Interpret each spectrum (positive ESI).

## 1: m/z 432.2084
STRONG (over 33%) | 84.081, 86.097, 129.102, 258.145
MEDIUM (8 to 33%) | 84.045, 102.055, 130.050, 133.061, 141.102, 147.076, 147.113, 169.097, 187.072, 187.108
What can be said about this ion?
By mass alone: 169.097 C8H13N2O2+, 147.113 C6H15N2O2+, 147.076 C5H11N2O3+, 141.102 C7H13N2O+, 130.050 C5H8NO3+, 129.102 C6H13N2O+, 102.055 C4H8NO2+, 86.097 C5H12N+, 84.081 C5H10N+, 84.045 C4H6NO+. No confident formula. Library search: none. Retention 0.8 min.

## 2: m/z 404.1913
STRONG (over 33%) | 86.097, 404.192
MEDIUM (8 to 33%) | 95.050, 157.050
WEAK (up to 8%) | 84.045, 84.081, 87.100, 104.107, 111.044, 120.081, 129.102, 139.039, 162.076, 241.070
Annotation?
By mass alone: 162.076 C6H12NO4+, 157.050 C7H9O4+, 139.039 C7H7O3+, 129.102 C6H13N2O+, 120.081 C8H10N+, 111.044 C6H7O2+, 104.107 C5H14NO+, 95.050 C6H7O+, 86.097 C5H12N+. No confident formula. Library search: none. Retention 2.8 min.

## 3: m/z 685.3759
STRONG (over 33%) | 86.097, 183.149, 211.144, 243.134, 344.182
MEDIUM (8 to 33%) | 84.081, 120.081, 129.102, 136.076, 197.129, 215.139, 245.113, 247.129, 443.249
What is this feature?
Tentative composition C31H53N6O11+. (p = 0.59). Retention 4.4 min.
Structure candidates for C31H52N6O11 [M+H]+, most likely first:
CCC(C)C(NC(=O)C(N)CCC(=O)O)C(=O)NC(CC(=O)O)C(=O)NC(CC(C)C)C(=O)N1CCCC1C(=O)NC(C(=O)O)C(C)C 7%
CCC(C)C(NC(=O)C(N)CC(=O)O)C(=O)NC(C(=O)NC(C(=O)N1CCCC1C(=O)NC(CC(=O)O)C(=O)O)C(C)CC)C(C)CC 4%
CCC(C)C(NC(=O)C1CCCN1C(=O)C(CCC(=O)O)NC(=O)C(N)C(C)C)C(=O)NC(CC(=O)O)C(=O)NC(CC(C)C)C(=O)O (in silico) 3%
something else 86%
Peak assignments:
84.081 C5H10N+
86.097 C5H12N+
120.081 C8H10N+
129.102 C6H13N2O+
136.076 C8H10NO+
183.149 C10H19N2O+
197.129 C10H17N2O2+
211.144 C11H19N2O2+
215.139 C10H19N2O3+
243.134 C11H19N2O4+
245.113 C10H17N2O5+
247.129 C10H19N2O5+
344.182 C15H26N3O6+

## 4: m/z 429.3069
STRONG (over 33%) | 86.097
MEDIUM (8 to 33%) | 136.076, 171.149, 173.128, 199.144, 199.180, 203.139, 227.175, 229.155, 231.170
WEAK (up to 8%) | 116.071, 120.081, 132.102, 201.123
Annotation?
Likely formula C21H40N4O5 ([M+H]+, ion C21H41N4O5+). (p = 0.90). Retention 4.5 min.
Peak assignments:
86.097 C5H12N+
116.071 C5H10NO2+
120.081 C8H10N+
132.102 C6H14NO2+
136.076 C8H10NO+
171.149 C9H19N2O+
173.128 C8H17N2O2+
199.144 C10H19N2O2+
199.180 C11H23N2O+
201.123 C9H17N2O3+
203.139 C9H19N2O3+
227.175 C12H23N2O2+
229.155 C11H21N2O3+
231.170 C11H23N2O3+

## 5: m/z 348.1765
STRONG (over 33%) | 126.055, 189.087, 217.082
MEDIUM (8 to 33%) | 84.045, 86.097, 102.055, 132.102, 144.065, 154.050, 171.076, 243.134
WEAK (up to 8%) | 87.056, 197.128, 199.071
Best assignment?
[M+H]+ of C14H25N3O7; a weak lead is Ser-Glu-Ile, CCC(C)C(NC(=O)C(CCC(=O)O)NC(=O)C(N)CO)C(=O)O or something close to it. (p = 0.52). Retention 2.2 min.
Structure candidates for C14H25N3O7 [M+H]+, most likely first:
Ser-Glu-Leu, CC(C)CC(NC(=O)C(CCC(=O)O)NC(=O)C(N)CO)C(=O)O 24%
Ser-Glu-Ile, CCC(C)C(NC(=O)C(CCC(=O)O)NC(=O)C(N)CO)C(=O)O 7%
something else 69%
Peak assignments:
84.045 C4H6NO+
86.097 C5H12N+
87.056 C3H7N2O+
102.055 C4H8NO2+
126.055 C6H8NO2+
132.102 C6H14NO2+
144.065 C6H10NO3+
154.050 C7H8NO3+
171.076 C7H11N2O3+
189.087 C7H13N2O4+
197.128 C10H17N2O2+
199.071 C8H11N2O4+
217.082 C8H13N2O5+
243.134 C11H19N2O4+

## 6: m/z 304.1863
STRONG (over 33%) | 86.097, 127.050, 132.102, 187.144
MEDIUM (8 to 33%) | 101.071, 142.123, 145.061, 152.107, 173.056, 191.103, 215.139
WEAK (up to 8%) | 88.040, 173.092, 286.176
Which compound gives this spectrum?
Likely formula C13H25N3O5 ([M+H]+, ion C13H26N3O5+). Class: Polypeptides. (p = 0.90). Retention 1.8 min.
Structure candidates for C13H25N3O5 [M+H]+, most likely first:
Ile-Ala-Thr, CCC(C)C(N)C(=O)NC(C)C(=O)NC(C(=O)O)C(C)O 23%
Ile-Thr-Ala, CCC(C)C(N)C(=O)NC(C(=O)NC(C)C(=O)O)C(C)O 4%
something else 73%
Peak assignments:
86.097 C5H12N+
88.040 C3H6NO2+
101.071 C4H9N2O+
127.050 C5H7N2O2+
132.102 C6H14NO2+
142.123 C8H16NO+
145.061 C5H9N2O3+
152.107 C9H14NO+
173.056 C6H9N2O4+
173.092 C7H13N2O3+
187.144 C9H19N2O2+
191.103 C7H15N2O4+
215.139 C10H19N2O3+
286.176 C13H24N3O4+

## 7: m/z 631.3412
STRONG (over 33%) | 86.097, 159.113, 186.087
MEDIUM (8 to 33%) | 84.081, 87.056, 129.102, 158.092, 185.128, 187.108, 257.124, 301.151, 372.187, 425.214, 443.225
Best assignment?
By mass alone: 159.113 C7H15N2O2+, 158.092 C6H12N3O2+, 129.102 C6H13N2O+, 87.056 C3H7N2O+, 86.097 C5H12N+, 84.081 C5H10N+. No confident formula. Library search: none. Retention 3.1 min.

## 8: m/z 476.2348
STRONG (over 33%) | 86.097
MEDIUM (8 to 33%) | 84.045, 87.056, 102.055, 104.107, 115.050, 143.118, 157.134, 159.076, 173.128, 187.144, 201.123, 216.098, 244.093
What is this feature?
Tentative composition C19H34N5O9+. The call may need more than this one scan. (p = 0.60). Retention 1.7 min.
Peak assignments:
84.045 C4H6NO+
86.097 C5H12N+
87.056 C3H7N2O+
102.055 C4H8NO2+
104.107 C5H14NO+
115.050 C4H7N2O2+
143.118 C7H15N2O+
157.134 C8H17N2O+
159.076 C6H11N2O3+
173.128 C8H17N2O2+
187.144 C9H19N2O2+
201.123 C9H17N2O3+
216.098 C8H14N3O4+
244.093 C9H14N3O5+

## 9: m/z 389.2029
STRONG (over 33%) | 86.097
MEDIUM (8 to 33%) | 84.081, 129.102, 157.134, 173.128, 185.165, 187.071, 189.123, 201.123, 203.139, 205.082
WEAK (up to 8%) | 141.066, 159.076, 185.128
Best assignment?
Likely formula C16H28N4O7 ([M+H]+, ion C16H29N4O7+). (p = 0.89). Retention 2.1 min.
Peak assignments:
84.081 C5H10N+
86.097 C5H12N+
129.102 C6H13N2O+
141.066 C6H9N2O2+
157.134 C8H17N2O+
159.076 C6H11N2O3+
173.128 C8H17N2O2+
185.128 C9H17N2O2+
185.165 C10H21N2O+
187.071 C7H11N2O4+
189.123 C8H17N2O3+
201.123 C9H17N2O3+
203.139 C9H19N2O3+
205.082 C7H13N2O5+

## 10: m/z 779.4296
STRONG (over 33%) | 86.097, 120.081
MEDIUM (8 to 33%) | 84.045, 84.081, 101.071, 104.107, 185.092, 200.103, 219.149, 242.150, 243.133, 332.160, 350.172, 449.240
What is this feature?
By mass alone: 120.081 C8H10N+, 104.107 C5H14NO+, 101.071 C4H9N2O+, 86.097 C5H12N+, 84.081 C5H10N+, 84.045 C4H6NO+. No confident formula. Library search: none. Retention 5.1 min.

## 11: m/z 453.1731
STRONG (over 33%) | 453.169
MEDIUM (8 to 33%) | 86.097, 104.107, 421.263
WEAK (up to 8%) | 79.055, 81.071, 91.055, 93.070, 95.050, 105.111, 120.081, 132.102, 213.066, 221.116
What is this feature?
By mass alone: 132.102 C6H14NO2+, 120.081 C8H10N+, 104.107 C5H14NO+, 93.070 C7H9+, 91.055 C7H7+, 86.097 C5H12N+. No confident formula. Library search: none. Retention 5.6 min.

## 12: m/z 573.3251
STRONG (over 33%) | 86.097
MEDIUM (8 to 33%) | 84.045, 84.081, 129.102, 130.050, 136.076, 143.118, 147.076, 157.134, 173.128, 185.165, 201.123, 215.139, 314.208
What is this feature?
Tentative composition C25H45N6O9+. This scan alone may not settle the call. (p = 0.61). Retention 3.8 min.
Peak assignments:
84.045 C4H6NO+
84.081 C5H10N+
86.097 C5H12N+
129.102 C6H13N2O+
130.050 C5H8NO3+
136.076 C8H10NO+
143.118 C7H15N2O+
147.076 C5H11N2O3+
157.134 C8H17N2O+
173.128 C8H17N2O2+
185.165 C10H21N2O+
201.123 C9H17N2O3+
215.139 C10H19N2O3+
314.208 C15H28N3O4+

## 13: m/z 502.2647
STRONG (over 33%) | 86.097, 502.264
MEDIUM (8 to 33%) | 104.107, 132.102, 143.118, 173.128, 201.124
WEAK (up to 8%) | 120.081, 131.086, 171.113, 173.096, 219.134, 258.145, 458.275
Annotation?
By mass alone: 173.128 C8H17N2O2+, 171.113 C8H15N2O2+, 143.118 C7H15N2O+, 132.102 C6H14NO2+, 120.081 C8H10N+, 104.107 C5H14NO+, 86.097 C5H12N+. No confident formula. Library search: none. Retention 5.2 min.

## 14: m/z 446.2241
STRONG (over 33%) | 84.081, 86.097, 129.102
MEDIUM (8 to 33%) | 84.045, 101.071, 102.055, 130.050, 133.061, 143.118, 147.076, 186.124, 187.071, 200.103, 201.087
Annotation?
Likely formula C18H31N5O8 ([M+H]+, ion C18H32N5O8+). (p = 0.73). Retention 1.1 min.
Peak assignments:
84.045 C4H6NO+
84.081 C5H10N+
86.097 C5H12N+
101.071 C4H9N2O+
102.055 C4H8NO2+
129.102 C6H13N2O+
130.050 C5H8NO3+
133.061 C4H9N2O3+
143.118 C7H15N2O+
147.076 C5H11N2O3+
186.124 C8H16N3O2+
187.071 C7H11N2O4+
200.103 C8H14N3O3+
201.087 C8H13N2O4+

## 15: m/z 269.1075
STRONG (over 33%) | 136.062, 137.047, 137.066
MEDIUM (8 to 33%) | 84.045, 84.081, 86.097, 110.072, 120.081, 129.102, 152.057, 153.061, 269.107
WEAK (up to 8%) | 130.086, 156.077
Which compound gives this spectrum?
[M+H]+ of C10H13N5O4; best candidate, uncertain: Adenosine, Nc1ncnc2c1ncn2C1OC(CO)C(O)C1O. What was isolated is the M+1 isotope of that ion. (p = 0.56). Retention 0.7 min.

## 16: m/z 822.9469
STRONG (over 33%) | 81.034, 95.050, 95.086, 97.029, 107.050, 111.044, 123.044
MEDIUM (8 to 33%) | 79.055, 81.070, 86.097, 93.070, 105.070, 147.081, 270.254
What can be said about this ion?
By mass alone: 123.044 C7H7O2+, 111.044 C6H7O2+, 107.050 C7H7O+, 105.070 C8H9+, 97.029 C5H5O2+, 95.086 C7H11+, 95.050 C6H7O+, 93.070 C7H9+, 86.097 C5H12N+. No confident formula. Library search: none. Retention 6.0 min.

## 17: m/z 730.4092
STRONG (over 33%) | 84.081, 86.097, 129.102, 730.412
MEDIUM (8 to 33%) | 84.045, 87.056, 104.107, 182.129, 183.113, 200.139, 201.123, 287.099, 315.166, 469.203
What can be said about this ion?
By mass alone: 129.102 C6H13N2O+, 104.107 C5H14NO+, 87.056 C3H7N2O+, 86.097 C5H12N+, 84.081 C5H10N+, 84.045 C4H6NO+. No confident formula. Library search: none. Retention 3.5 min.

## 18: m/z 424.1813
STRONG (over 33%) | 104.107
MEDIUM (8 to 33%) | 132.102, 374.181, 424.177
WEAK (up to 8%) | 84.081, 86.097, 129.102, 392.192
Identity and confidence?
By mass alone: 132.102 C6H14NO2+, 104.107 C5H14NO+, 86.097 C5H12N+. No confident formula. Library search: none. Retention 0.7 min.

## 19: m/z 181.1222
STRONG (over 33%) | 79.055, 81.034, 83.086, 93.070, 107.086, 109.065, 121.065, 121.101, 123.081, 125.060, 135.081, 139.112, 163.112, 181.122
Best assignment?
Likely formula C11H16O2 ([M+H]+, ion C11H17O2+). (p = 0.86). Retention 5.6 min.
Peak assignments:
79.055 C6H7+
81.034 C5H5O+
83.086 C6H11+
93.070 C7H9+
107.086 C8H11+
109.065 C7H9O+
121.065 C8H9O+
125.060 C7H9O2+
135.081 C9H11O+
139.112 C9H15O+
163.112 C11H15O+
181.122 C11H17O2+ precursor

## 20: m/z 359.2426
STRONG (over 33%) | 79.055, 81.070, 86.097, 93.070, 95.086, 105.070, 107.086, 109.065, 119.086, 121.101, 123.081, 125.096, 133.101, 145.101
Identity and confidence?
By mass alone: 125.096 C8H13O+, 119.086 C9H11+, 109.065 C7H9O+, 107.086 C8H11+, 105.070 C8H9+, 95.086 C7H11+, 93.070 C7H9+, 86.097 C5H12N+. No confident formula. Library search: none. Retention 5.7 min.

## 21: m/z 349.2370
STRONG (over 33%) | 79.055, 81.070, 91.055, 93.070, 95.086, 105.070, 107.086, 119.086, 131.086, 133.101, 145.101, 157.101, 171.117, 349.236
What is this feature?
Likely formula C21H32O4 ([M+H]+, ion C21H33O4+). (p = 0.84). Retention 8.6 min.
Peak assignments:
79.055 C6H7+
81.070 C6H9+
91.055 C7H7+
93.070 C7H9+
95.086 C7H11+
105.070 C8H9+
107.086 C8H11+
119.086 C9H11+
157.101 C12H13+
171.117 C13H15+
349.236 C21H33O4+ precursor

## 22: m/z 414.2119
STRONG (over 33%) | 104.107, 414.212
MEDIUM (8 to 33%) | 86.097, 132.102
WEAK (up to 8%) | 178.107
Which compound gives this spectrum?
By mass alone: 132.102 C6H14NO2+, 104.107 C5H14NO+, 86.097 C5H12N+. Candidate ion formulas, none certain: C20H32NO8+ 0.89. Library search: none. Retention 5.2 min.

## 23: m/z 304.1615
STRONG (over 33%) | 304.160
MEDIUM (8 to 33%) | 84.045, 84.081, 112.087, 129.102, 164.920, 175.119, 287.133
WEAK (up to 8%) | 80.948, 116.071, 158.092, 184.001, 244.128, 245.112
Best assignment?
Precursor loses C5H7NO3 to 175.119. By mass alone: 158.092 C6H12N3O2+, 129.102 C6H13N2O+, 116.071 C5H10NO2+, 112.087 C5H10N3+, 84.081 C5H10N+, 84.045 C4H6NO+. No confident formula. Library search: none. Retention 0.6 min.

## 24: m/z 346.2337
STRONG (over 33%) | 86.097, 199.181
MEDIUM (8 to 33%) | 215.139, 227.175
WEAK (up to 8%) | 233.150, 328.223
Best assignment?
[M+H]+ of C16H31N3O5; a weak lead is Leu-Leu-Thr, CC(C)CC(N)C(=O)NC(CC(C)C)C(=O)NC(C(=O)O)C(C)O or something close to it. Class: Polypeptides. (p = 0.50). Retention 3.0 min.
Peak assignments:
86.097 C5H12N+
199.181 C11H23N2O+
215.139 C10H19N2O3+
227.175 C12H23N2O2+
233.150 C10H21N2O4+
328.223 C16H30N3O4+

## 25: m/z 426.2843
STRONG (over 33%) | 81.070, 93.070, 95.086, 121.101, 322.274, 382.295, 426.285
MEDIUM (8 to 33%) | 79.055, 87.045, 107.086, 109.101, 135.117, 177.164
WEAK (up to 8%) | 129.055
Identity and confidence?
Tentative composition C23H40NO6+. (p = 0.59). Retention 7.6 min.
Peak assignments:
79.055 C6H7+
81.070 C6H9+
87.045 C4H7O2+
93.070 C7H9+
95.086 C7H11+
107.086 C8H11+
109.101 C8H13+
129.055 C6H9O3+
135.117 C10H15+
177.164 C13H21+
322.274 C20H36NO2+
382.295 C22H40NO4+
426.285 C23H40NO6+ precursor

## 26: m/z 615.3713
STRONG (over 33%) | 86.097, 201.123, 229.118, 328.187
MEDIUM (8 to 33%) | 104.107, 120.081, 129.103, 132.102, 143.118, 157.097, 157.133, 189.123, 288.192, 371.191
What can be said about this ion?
By mass alone: 157.133 C8H17N2O+, 157.097 C7H13N2O2+, 143.118 C7H15N2O+, 132.102 C6H14NO2+, 129.103 C6H13N2O+, 120.081 C8H10N+, 104.107 C5H14NO+, 86.097 C5H12N+. Candidate ion formulas, none certain: C28H51N6O9+ 0.14. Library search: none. Retention 5.4 min.

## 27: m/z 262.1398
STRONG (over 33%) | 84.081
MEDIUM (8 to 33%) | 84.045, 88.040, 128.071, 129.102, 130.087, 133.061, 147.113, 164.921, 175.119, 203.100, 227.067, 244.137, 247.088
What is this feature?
Likely formula C10H19N3O5 ([M+H]+, ion C10H20N3O5+). Class: Carboxylic acids and derivatives. (p = 0.82). Retention 0.6 min.
Structure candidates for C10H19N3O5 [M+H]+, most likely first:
Alpha-Aspartyl-lysine, NCCCCC(NC(=O)C(N)CC(=O)O)C(=O)O 15%
something else 85%
Peak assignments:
84.045 C4H6NO+
84.081 C5H10N+
88.040 C3H6NO2+
128.071 C6H10NO2+
129.102 C6H13N2O+
130.087 C6H12NO2+
133.061 C4H9N2O3+
147.113 C6H15N2O2+

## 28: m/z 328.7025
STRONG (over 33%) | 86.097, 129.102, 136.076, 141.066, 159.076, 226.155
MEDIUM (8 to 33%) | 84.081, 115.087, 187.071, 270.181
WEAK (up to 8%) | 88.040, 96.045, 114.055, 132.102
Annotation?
By mass alone: 115.087 C5H11N2O+, 96.045 C5H6NO+, 88.040 C3H6NO2+, 86.097 C5H12N+, 84.081 C5H10N+. No confident formula. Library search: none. Retention 3.7 min.

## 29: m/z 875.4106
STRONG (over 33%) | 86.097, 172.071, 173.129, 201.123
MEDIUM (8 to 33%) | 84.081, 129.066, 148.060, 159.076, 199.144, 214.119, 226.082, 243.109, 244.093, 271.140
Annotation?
By mass alone: 173.129 C8H17N2O2+, 172.071 C6H10N3O3+, 159.076 C6H11N2O3+, 148.060 C5H10NO4+, 129.066 C5H9N2O2+. No confident formula. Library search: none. Retention 3.2 min.

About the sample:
Source given for the study: environmental samples
Mass spectrometer: Q Exactive
Material: seawater dissolved organic matter
Extract: PPL solid-phase extraction
Setting: sea foam
Dataset: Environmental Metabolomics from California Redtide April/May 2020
